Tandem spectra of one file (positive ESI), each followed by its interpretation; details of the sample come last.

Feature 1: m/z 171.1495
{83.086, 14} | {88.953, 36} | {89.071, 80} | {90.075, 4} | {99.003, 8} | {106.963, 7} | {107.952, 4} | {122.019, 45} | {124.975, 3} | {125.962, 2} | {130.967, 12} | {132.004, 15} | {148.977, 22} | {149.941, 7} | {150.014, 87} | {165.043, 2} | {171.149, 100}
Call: Ion formula probably C9H19N2O+. This spectrum alone may not be enough to confirm it. Some main peaks are unassigned, so the spectrum may be mixed. Eluted at 261 s.

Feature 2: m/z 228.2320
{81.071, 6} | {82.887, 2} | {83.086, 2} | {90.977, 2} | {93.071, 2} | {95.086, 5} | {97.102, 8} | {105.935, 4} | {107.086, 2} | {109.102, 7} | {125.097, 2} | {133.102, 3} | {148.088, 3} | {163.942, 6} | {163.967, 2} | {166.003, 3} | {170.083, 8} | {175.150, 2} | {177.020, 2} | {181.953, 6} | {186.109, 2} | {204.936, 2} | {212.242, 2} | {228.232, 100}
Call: Ion formula probably C14H30NO+. Eluted at 262 s.

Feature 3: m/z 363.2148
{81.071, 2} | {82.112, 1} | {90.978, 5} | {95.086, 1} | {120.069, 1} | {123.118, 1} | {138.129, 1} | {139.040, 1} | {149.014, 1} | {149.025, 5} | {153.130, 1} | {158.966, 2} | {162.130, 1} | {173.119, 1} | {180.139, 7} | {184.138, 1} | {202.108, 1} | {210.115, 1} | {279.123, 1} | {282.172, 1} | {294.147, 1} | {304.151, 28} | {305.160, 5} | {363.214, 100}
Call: Ion formula C19H32NaO5+; adduct and structure open. This ion alone may not settle the call. Eluted at 263 s.

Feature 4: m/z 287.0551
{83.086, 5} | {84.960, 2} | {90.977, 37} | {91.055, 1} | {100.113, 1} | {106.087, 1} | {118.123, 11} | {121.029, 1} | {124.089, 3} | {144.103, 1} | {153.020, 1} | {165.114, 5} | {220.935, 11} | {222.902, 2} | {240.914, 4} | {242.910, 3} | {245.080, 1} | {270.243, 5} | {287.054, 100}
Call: By mass alone: 83.086 C6H11+. Eluted at 263 s.

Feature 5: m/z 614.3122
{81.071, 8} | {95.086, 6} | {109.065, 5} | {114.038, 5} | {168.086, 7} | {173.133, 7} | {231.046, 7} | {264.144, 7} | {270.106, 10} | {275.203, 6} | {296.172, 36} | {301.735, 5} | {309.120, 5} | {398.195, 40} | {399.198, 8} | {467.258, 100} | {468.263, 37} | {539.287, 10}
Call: Ion formula probably C29H48N3O9S+. This ion alone may not settle the call. Estimated probability 0.60. Eluted at 264 s.
Peak assignments: 81.071: C6H9+ | 95.086: C7H11+ | 109.065: C7H9O+ | 114.038: C5H8NS+ | 173.133: C13H17+ | 231.046: C4H11N2O9+ | 264.144: C11H22NO6+ | 270.106: C15H16N3S+ | 275.203: C15H31O2S+ | 296.172: C12H26NO7+ | 309.120: C12H21O9+ | 398.195: C15H32N3O7S+ | 467.258: C24H39N2O5S+

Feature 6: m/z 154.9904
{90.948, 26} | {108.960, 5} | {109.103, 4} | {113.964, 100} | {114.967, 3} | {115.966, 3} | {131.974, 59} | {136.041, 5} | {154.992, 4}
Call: Reads as inorganic or metal-containing ion. Estimated probability 0.80. Eluted at 264 s.

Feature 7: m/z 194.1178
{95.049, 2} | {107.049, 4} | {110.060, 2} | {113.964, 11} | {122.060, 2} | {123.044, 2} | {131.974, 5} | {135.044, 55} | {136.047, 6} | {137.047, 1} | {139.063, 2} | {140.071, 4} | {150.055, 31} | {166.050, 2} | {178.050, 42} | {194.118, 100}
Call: Ion C11H16NO2+, likely [M+H]+ of C11H15NO2; structure open. Estimated probability 0.74. Eluted at 265 s.
Peak assignments: 107.049: C7H7O+ (loss of C4H9NO) | 122.060: C7H8NO+ (loss of C4H8O) | 135.044: C8H7O2+ (loss of C3H9N) | 140.071: C7H10NO2+ (loss of C4H6) | 150.055: C8H8NO2+ (loss of C3H8) | 194.118: C11H16NO2+ (precursor)

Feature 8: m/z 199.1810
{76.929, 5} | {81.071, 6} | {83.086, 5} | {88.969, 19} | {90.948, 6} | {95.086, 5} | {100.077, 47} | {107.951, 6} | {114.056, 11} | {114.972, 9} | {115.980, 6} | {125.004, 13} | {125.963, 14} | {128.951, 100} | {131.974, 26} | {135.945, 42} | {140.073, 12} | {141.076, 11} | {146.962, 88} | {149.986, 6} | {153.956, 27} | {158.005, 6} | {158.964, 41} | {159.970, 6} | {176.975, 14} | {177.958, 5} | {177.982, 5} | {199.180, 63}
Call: Ion formula probably C11H23N2O+. This spectrum alone may not be enough to confirm it. Some main peaks are unassigned, so the spectrum may be mixed. Eluted at 265 s.

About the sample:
Sample origin: Zea mays with Bacillus subtilis
MS platform: Q-Exactive
Preparation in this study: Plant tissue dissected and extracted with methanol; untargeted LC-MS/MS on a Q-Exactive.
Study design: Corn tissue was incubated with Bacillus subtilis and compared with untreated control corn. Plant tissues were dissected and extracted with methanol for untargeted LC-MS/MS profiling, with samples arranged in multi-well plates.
Treatment: Bacillus subtilis inoculation
Extract: methanol
Material: corn plant tissue
Dataset: Corn-Bacillus Interaction V
